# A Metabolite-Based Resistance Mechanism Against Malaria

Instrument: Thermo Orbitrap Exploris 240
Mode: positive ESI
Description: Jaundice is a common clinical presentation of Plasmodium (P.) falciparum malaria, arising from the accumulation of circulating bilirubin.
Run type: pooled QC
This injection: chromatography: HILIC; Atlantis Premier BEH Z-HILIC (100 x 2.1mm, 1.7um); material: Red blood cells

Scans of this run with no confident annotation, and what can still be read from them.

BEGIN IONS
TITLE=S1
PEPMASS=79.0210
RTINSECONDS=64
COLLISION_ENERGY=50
42.0337 3
46.9949 1 CH3S+ (CH4O lost)
61.0106 11 C2H5S+ (H2O lost)
62.0184 3
62.9899 1
63.9977 23
79.0211 100 precursor
END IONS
Likely Dimethyl sulfoxide, C[S+](C)[O-] (C2H6OS, [M+H]+). (p = 0.78).
Structure candidates for C2H6OS [M+H]+, most likely first: Dimethyl sulfoxide, C[S+](C)[O-], p=0.78 | not listed, p=0.22

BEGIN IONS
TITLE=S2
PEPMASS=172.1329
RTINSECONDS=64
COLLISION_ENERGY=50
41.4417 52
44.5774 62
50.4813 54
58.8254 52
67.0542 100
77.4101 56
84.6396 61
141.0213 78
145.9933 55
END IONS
Ion formula C9H18NO2+; adduct and structure open. Much of the strong signal is not assigned to this ion.

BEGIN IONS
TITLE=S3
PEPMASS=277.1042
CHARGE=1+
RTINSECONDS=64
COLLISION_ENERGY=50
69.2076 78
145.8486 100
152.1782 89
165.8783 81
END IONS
Ion formula C10H22KO6+; adduct and structure open. This ion alone may not settle the call. Much of the strong signal is not assigned to this ion.

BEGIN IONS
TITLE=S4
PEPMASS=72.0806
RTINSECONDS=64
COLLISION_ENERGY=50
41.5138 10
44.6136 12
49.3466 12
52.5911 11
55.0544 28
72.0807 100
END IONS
Ion formula C4H10N+; adduct and structure open. A better scan would help confirm this.

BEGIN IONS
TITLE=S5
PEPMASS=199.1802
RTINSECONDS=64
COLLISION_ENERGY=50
51.8828 20
74.0963 100 C4H12N+
100.0760 29 C5H10NO+ (C6H13N lost)
116.0493 24
END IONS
Likely formula C11H22N2O ([M+H]+, ion C11H23N2O+). Likely class: Organic carbonic acids and derivatives. (p = 0.81).
Structure candidates for C11H22N2O [M+H]+, most likely first: 3-cyclohexyl-1,1-diethylurea, CCN(CC)C(=O)NC1CCCCC1, p=0.37 | not listed, p=0.63

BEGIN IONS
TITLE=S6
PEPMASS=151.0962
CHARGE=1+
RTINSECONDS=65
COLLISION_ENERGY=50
41.9237 3
42.0337 19
45.0334 100 C2H5O+
75.9330 3
89.0596 24 C4H9O2+ (C2H6O2 lost)
95.0688 5
138.8678 3
END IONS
Tentatively Triethylene glycol, OCCOCCOCCO (C6H14O4, [M+H]+). Likely class: Organooxygen compounds. (p = 0.55).
Structure candidates for C6H14O4 [M+H]+, most likely first: Triethylene glycol, OCCOCCOCCO, p=0.55 | not listed, p=0.45

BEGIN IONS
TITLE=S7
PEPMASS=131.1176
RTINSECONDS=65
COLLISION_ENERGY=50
57.0698 20 C4H9+ (C2H6N2O lost)
84.1156 10
131.1179 100 precursor
END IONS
Likely formula C6H14N2O ([M+H]+, ion C6H15N2O+). A better scan would help confirm this. (p = 0.79)

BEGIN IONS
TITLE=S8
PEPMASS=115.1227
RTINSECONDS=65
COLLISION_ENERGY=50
55.0542 17 C4H7+ (C2H8N2 lost)
70.0651 21 C4H8N+ (C2H7N lost)
72.0807 100 C4H10N+ (C2H5N lost)
75.0953 9
87.0919 12 C4H11N2+ (C2H4 lost)
END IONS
Likely formula C6H14N2 ([M+H]+, ion C6H15N2+). (p = 0.74) The spectrum may be mixed.
Structure candidates for C6H14N2 [M+H]+, most likely first: 2,4,5-trimethylimidazolidine, CC1NC(C)C(C)N1, p=0.05 | 2-methyl-1,3-diazepane, CC1NCCCCN1, p=0.04 | N'-ethenylbutane-1,4-diamine, C=CNCCCCN, p=0.04 | 2-(aziridin-1-yl)-2-methylpropan-1-amine, CC(C)(CN)N1CC1, p=0.03 | not listed, p=0.84

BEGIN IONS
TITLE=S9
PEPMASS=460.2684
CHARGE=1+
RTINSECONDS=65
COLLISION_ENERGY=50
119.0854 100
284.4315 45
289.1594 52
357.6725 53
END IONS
Tentative composition C26H38NO6+. A better scan would help confirm this. Much of the strong signal is not assigned to this ion.

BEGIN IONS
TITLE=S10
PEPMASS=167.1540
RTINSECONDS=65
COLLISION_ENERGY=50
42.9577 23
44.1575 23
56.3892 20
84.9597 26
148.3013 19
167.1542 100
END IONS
Tentative composition C10H19N2+. A better scan would help confirm this. Much of the strong signal is not assigned to this ion.

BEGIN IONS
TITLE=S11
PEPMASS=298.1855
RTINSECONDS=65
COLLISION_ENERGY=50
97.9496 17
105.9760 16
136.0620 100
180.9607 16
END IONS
Tentative composition C12H28NO7+. A better scan would help confirm this. Much of the strong signal is not assigned to this ion. The spectrum may be mixed.

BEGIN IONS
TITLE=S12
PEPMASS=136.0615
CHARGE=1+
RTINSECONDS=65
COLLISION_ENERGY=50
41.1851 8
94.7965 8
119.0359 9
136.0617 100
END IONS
Ion formula C5H6N5+; adduct and structure open. A better scan would help confirm this.

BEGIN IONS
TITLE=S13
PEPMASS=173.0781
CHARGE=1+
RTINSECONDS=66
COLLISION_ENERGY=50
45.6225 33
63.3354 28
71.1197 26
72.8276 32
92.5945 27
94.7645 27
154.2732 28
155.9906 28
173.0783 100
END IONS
Ion formula C6H14NaO4+; adduct and structure open. This ion alone may not settle the call. Much of the strong signal is not assigned to this ion.

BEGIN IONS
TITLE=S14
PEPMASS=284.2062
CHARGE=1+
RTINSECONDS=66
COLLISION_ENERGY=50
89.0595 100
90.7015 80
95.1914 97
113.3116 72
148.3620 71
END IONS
Tentative composition C12H30NO6+. A better scan would help confirm this. Much of the strong signal is not assigned to this ion.

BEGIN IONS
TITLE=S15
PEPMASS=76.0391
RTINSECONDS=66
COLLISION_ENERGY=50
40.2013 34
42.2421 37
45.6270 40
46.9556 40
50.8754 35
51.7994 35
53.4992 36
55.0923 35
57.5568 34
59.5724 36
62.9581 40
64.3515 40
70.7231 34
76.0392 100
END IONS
Tentative composition C2H6NO2+. A better scan would help confirm this. Much of the strong signal is not assigned to this ion.

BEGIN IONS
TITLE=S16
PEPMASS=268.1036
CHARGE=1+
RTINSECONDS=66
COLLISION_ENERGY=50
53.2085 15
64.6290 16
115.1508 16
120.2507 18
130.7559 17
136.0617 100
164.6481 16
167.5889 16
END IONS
Ion formula C10H14N5O4+; adduct and structure open. A better scan would help confirm this. Much of the strong signal is not assigned to this ion.

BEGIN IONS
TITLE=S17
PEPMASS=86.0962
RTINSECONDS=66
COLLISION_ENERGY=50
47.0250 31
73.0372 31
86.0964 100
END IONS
Ion formula C5H12N+; adduct and structure open. A better scan would help confirm this.

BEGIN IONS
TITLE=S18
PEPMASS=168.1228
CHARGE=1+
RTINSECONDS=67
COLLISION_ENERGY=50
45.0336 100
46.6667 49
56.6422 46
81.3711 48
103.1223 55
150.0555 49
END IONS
Tentative composition C6H18NO4+. Much of the strong signal is not assigned to this ion.

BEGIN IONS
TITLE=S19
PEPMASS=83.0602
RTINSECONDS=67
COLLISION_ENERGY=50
41.9667 3
42.0338 100 C2H4N+ (C2H3N lost)
47.8012 3
65.3662 3
76.4890 3
83.0603 40 precursor
END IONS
Ion formula C4H7N2+; adduct and structure open. A better scan would help confirm this. (p = 0.97)

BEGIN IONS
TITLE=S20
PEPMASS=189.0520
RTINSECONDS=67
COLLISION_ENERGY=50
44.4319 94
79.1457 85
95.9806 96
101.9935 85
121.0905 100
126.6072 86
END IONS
Ion formula C6H14KO4+; adduct and structure open. This ion alone may not settle the call. Much of the strong signal is not assigned to this ion.

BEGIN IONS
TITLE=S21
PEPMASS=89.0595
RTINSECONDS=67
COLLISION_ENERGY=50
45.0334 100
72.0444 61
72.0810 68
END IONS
Ion formula C4H9O2+; adduct and structure open. A better scan would help confirm this.

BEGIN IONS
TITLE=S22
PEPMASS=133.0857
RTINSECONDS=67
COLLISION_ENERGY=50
42.0339 25
44.5611 16
45.0334 100 C2H5O+ (C4H8O2 lost)
87.1001 30
105.6218 17
END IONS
Likely formula C6H12O3 ([M+H]+, ion C6H13O3+). (p = 0.96).
Structure candidates for C6H12O3 [M+H]+, most likely first: 2-hydroxy-3-methylpentanoic acid, CCC(C)C(O)C(=O)O, p=0.08 | Paraldehyde, CC1OC(C)OC(C)O1, p=0.08 | 2-Hydroxy-4-methylpentanoic acid, CC(C)CC(O)C(=O)O, p=0.08 | Hydroxycaproic acid, CCCCC(O)C(=O)O, p=0.06 | 2-Ethyl-2-Hydroxybutyric acid, CCC(O)(CC)C(=O)O, p=0.03 | not listed, p=0.67

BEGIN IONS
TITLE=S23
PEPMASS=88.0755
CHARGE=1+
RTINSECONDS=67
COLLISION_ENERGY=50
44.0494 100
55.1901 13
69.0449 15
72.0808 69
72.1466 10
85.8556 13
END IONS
Likely formula C4H9NO ([M+H]+, ion C4H10NO+).

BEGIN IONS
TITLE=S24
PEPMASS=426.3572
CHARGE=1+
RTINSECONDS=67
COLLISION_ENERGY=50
53.1664 18
59.4789 18
85.0283 100 C4H5O2+
90.0236 19
END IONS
Ion formula C25H48NO4+; adduct and structure open. Likely class: Fatty Acyls. A better scan would help confirm this. (p = 0.97)

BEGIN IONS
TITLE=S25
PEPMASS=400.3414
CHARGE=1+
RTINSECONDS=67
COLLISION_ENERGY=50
55.4524 18
71.0118 17 C3H3O2+
85.0284 100 C4H5O2+
90.4614 17
381.7866 17
END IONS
Ion formula C23H46NO4+; adduct and structure open. Likely class: Fatty Acyls. (p = 0.99)

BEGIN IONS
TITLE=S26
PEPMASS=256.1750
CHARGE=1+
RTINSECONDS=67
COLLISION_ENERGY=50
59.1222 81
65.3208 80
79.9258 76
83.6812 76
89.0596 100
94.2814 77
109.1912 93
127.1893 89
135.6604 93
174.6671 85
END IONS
Ion formula C10H26NO6+; adduct and structure open. A better scan would help confirm this. Much of the strong signal is not assigned to this ion.

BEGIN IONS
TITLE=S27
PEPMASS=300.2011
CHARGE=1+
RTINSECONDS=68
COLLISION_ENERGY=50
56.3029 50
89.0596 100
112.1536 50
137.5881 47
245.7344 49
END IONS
Tentative composition C12H30NO7+. A better scan would help confirm this. Much of the strong signal is not assigned to this ion.

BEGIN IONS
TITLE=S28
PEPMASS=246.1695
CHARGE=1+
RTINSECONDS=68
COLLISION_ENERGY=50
79.4652 15
85.0283 100 C4H5O2+
128.2270 13
END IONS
Ion formula C12H24NO4+; adduct and structure open. A better scan would help confirm this. (p = 0.97)

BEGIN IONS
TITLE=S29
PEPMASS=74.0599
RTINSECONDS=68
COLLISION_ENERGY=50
46.0650 100 C2H8N+ (CO lost)
56.0494 4 C3H6N+ (H2O lost)
57.0698 8
74.0600 8 precursor
END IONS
Likely formula C3H7NO ([M+H]+, ion C3H8NO+). (p = 0.98) The spectrum may be mixed.
Structure candidates for C3H7NO [M+H]+, most likely first: Dimethylformamide, CN(C)C=O, p=0.49 | N-Methylacetamide, CNC(C)=O, p=0.11 | not listed, p=0.40
